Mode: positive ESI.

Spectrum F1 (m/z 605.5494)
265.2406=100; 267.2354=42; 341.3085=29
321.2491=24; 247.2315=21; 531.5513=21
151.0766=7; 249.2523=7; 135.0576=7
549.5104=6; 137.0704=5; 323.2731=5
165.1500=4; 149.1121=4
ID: Ion formula C39H73O4+; adduct and structure open. This scan alone may not settle the call. Some main peaks are unassigned, so the spectrum may be mixed. Eluted at 30.1 min.

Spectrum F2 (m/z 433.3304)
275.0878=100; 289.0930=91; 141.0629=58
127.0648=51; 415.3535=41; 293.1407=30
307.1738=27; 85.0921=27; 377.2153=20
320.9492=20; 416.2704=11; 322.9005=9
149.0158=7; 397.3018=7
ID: Ion formula probably C27H45O4+. This scan alone may not settle the call. Some main peaks are unassigned, so the spectrum may be mixed. Eluted at 30.2 min.

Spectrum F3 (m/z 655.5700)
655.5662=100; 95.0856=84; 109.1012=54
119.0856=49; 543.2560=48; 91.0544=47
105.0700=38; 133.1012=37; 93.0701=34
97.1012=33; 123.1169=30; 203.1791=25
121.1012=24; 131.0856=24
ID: Low-mass fragments fit 133.1012 C10H13+, 131.0856 C10H11+, 123.1169 C9H15+, 121.1012 C9H13+, 119.0856 C9H11+, 109.1012 C8H13+, 105.0700 C8H9+, 97.1012 C7H13+, 95.0856 C7H11+, 93.0701 C7H9+, 91.0544 C7H7+. Eluted at 30.2 min.

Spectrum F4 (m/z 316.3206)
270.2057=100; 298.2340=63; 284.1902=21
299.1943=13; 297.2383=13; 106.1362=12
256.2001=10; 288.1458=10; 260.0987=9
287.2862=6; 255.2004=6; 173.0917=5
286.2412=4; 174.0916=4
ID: Ion formula probably C19H42NO2+. Some main peaks are unassigned, so the spectrum may be mixed. Eluted at 30.3 min.

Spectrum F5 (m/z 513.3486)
457.2864=100 <C28H42O3P+>; 513.3489=58 <C32H50O3P+ precursor>; 401.2241=42 <C24H34O3P+>
298.3105=11; 316.3207=6; 345.1614=6 <C20H26O3P+>
270.2792=3; 299.3135=2
ID: Ion formula probably C32H50O3P+. Confidence 0.72. Eluted at 30.4 min.
Possible structures for C32H49O3P [M+H]+ (probability): CC(C)COp1oc2c(C(C)(C)C)cc(C(C)(C)C)cc2c2cc(C(C)(C)C)cc(C(C)(C)C)c2o1 (12%) | CCCCOp1oc2c(C(C)(C)C)cc(C(C)(C)C)cc2c2cc(C(C)(C)C)cc(C(C)(C)C)c2o1 (in silico) (8%) | CC(C)COp1oc2c(CC(C)C)cc(CC(C)C)cc2c2cc(CC(C)C)cc(CC(C)C)c2o1 (4%) | other (76%)

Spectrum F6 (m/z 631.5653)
631.5651=100 <C41H75O4+ precursor>; 95.0856=95 <C7H11+>; 109.1012=65 <C8H13+>
341.3047=62 <C21H41O3+>; 97.1012=38 <C7H13+>; 123.1168=36 <C9H15+>
121.1012=30 <C9H13+>; 111.1168=23 <C8H15+>; 135.1167=22 <C10H15+>
93.0699=19 <C7H9+>; 107.0857=17 <C8H11+>; 137.1323=16 <C10H17+>
161.1325=13 <C12H17+>; 133.1011=11 <C10H13+>
ID: Ion C41H75O4+, likely [M+H-H2O]+ of C41H76O5; structure open. Confidence 0.91. Eluted at 30.4 min.

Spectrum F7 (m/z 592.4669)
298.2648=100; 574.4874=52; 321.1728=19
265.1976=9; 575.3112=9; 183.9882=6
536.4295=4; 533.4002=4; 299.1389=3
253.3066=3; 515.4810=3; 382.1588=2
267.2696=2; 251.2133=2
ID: Ion C32H67NO6P+, likely [M+H]+ of C32H66NO6P; structure open. This scan alone may not settle the call. Confidence 0.91. Eluted at 30.4 min.

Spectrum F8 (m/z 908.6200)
648.5626=100; 890.7086=43; 647.6014=19 <C45H77NO+•>
891.8216=14; 282.9814=14; 650.4075=12
626.6226=9 <C43H80NO+>; 873.5868=9 <C47H86O12P+>; 849.5732=8
607.7758=7; 591.4567=6; 666.6408=5 <C42H84NO4+>
821.5376=5; 284.1259=5 <C10H23NO6P+>
ID: Ion formula probably C47H91NO13P+. Confidence 0.58. Eluted at 30.5 min.

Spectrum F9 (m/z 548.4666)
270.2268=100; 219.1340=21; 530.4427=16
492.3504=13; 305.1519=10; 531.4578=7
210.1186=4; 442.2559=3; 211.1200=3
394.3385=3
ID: Ion formula probably C34H62NO4+. This scan alone may not settle the call. Some main peaks are unassigned, so the spectrum may be mixed. Eluted at 30.5 min.

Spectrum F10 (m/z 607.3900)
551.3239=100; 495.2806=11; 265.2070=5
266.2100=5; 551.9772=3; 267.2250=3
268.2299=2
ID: Ion formula probably C38H56O4P+. This scan alone may not settle the call. Eluted at 30.5 min.

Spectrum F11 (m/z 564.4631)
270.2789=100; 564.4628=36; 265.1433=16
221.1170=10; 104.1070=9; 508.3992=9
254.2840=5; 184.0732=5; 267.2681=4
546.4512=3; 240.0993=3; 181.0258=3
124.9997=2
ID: Candidate ion formulas, none certain: C34H62NO5+ (score 0.90, explains 93%). If right, neutral C34H61NO5, [M+H]+. Under C34H62NO5+: fragments: 508.3992 C30H54NO5+, 270.2789 C17H36NO+, 265.1433 C15H21O4+, 254.2840 C17H36N+, 221.1170 C13H17O3+, 104.1070 C5H14NO+. Eluted at 30.5 min.

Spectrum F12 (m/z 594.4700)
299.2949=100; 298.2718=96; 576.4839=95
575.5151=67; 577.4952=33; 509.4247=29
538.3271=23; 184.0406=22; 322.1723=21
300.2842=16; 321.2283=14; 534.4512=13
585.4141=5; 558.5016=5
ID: Ion formula probably C35H64NO6+. This scan alone may not settle the call. Eluted at 30.7 min.

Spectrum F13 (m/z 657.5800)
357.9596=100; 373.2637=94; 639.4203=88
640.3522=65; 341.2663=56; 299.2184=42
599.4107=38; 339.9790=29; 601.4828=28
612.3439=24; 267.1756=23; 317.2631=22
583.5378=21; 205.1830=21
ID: Ion formula C43H77O4+; adduct and structure open. This scan alone may not settle the call. Some main peaks are unassigned, so the spectrum may be mixed. Eluted at 30.7 min.

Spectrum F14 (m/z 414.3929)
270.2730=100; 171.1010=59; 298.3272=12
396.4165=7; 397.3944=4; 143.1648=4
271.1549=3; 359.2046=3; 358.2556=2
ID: Ion formula C25H52NO3+; adduct and structure open. This scan alone may not settle the call. Some main peaks are unassigned, so the spectrum may be mixed. Eluted at 30.8 min.

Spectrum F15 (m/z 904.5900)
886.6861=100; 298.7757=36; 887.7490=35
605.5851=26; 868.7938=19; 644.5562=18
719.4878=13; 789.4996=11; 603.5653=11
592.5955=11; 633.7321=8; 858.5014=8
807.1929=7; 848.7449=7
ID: Ion formula probably C47H87NO13P+. Some main peaks are unassigned, so the spectrum may be mixed. Eluted at 30.9 min.

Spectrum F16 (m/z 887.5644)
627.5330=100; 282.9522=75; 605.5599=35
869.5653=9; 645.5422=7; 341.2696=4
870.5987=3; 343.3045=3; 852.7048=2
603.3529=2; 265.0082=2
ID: Ion formula C45H85NaO13P+; adduct and structure open. This scan alone may not settle the call. Eluted at 30.9 min.

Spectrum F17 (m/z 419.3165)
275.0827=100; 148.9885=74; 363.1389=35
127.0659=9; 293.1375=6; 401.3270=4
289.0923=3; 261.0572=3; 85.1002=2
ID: Ion formula probably C26H43O4+. This scan alone may not settle the call. Some main peaks are unassigned, so the spectrum may be mixed. Eluted at 31.1 min.

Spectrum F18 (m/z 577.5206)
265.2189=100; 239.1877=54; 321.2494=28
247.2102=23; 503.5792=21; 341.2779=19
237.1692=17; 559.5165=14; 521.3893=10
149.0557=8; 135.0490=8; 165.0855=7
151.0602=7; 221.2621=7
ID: Ion formula C37H69O4+; adduct and structure open. This scan alone may not settle the call. Some main peaks are unassigned, so the spectrum may be mixed. Eluted at 31.1 min.

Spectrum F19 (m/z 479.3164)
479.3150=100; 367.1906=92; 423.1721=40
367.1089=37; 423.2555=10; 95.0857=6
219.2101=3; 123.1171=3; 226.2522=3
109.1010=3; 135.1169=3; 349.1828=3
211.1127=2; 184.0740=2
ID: Mass differences fit C4H8 to 423.2555. Low-mass fragments fit 95.0857 C7H11+. Eluted at 31.1 min.

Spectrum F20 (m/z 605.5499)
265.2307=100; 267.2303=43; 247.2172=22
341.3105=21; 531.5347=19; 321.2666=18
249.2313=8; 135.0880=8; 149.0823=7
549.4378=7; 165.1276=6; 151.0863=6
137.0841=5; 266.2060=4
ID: Ion formula C39H73O4+; adduct and structure open. This scan alone may not settle the call. Eluted at 31.2 min.

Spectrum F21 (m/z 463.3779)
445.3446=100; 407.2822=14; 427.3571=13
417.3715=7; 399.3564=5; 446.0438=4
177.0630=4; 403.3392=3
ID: Ion formula C29H51O4+; adduct and structure open. This scan alone may not settle the call. Some main peaks are unassigned, so the spectrum may be mixed. Eluted at 31.2 min.

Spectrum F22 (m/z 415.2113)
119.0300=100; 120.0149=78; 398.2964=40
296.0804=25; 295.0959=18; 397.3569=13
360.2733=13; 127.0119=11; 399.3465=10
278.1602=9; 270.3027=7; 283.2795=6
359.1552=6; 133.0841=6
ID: Ion formula probably C24H31O6+. This scan alone may not settle the call. Some main peaks are unassigned, so the spectrum may be mixed. Eluted at 31.5 min.

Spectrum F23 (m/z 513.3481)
457.2863=100 <C28H42O3P+>; 401.2241=23 <C24H34O3P+>; 513.3484=17 <C32H50O3P+ precursor>
ID: Ion formula probably C32H50O3P+. Confidence 0.72. Eluted at 31.6 min.
Possible structures for C32H49O3P [M+H]+ (probability): CC(C)COp1oc2c(C(C)(C)C)cc(C(C)(C)C)cc2c2cc(C(C)(C)C)cc(C(C)(C)C)c2o1 (12%) | CCCCOp1oc2c(C(C)(C)C)cc(C(C)(C)C)cc2c2cc(C(C)(C)C)cc(C(C)(C)C)c2o1 (in silico) (8%) | CC(C)COp1oc2c(CC(C)C)cc(CC(C)C)cc2c2cc(CC(C)C)cc(CC(C)C)c2o1 (4%) | other (76%)

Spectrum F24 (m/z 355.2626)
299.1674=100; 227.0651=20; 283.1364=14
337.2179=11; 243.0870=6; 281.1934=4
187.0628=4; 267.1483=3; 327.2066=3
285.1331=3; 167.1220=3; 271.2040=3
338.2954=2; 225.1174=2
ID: Ion formula probably C24H35O2+. This scan alone may not settle the call. Some main peaks are unassigned, so the spectrum may be mixed. Eluted at 31.7 min.

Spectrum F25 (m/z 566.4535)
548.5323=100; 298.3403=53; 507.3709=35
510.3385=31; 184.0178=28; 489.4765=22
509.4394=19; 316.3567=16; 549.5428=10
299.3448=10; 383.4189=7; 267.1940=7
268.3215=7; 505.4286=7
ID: Ion formula C30H65NO6P+; adduct and structure open. This scan alone may not settle the call. Eluted at 31.7 min.

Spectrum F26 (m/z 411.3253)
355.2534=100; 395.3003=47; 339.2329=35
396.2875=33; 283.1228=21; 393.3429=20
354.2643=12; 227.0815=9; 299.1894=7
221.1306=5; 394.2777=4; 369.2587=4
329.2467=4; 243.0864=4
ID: Ion formula probably C28H43O2+. Some main peaks are unassigned, so the spectrum may be mixed. Eluted at 31.7 min.

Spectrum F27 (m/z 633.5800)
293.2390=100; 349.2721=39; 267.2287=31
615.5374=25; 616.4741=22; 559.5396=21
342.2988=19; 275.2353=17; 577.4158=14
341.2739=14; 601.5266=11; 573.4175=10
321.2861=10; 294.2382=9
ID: Ion formula probably C41H77O4+. This scan alone may not settle the call. Eluted at 31.8 min.

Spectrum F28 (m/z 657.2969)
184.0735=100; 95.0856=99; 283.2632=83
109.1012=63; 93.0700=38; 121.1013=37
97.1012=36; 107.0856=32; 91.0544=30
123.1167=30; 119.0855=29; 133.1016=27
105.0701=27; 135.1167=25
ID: Low-mass fragments fit 135.1167 C10H15+, 133.1016 C10H13+, 123.1167 C9H15+, 121.1013 C9H13+, 119.0855 C9H11+, 109.1012 C8H13+, 107.0856 C8H11+, 105.0701 C8H9+, 97.1012 C7H13+, 95.0856 C7H11+, 93.0700 C7H9+, 91.0544 C7H7+. Eluted at 31.8 min.

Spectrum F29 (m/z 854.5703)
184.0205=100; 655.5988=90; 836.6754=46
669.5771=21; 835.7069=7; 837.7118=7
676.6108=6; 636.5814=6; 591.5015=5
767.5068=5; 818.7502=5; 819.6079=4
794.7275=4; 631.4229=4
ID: Ion formula probably C50H81NO8P+. This scan alone may not settle the call. Eluted at 31.9 min.

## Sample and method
Organism: Homo sapiens
Acquired on: LTQ Orbitrap Velos
Preparation in this study: Lipids extracted from infected cells; LC-MS on LTQ Orbitrap Velos in positive ionization mode.
Strain: 2B4
Method: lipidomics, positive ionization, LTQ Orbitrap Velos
Treatment: icSARS-CoV delta ORF6 mutant infection
Dose: MOI 5
Time: 48 h post-infection
Material: cells
Study: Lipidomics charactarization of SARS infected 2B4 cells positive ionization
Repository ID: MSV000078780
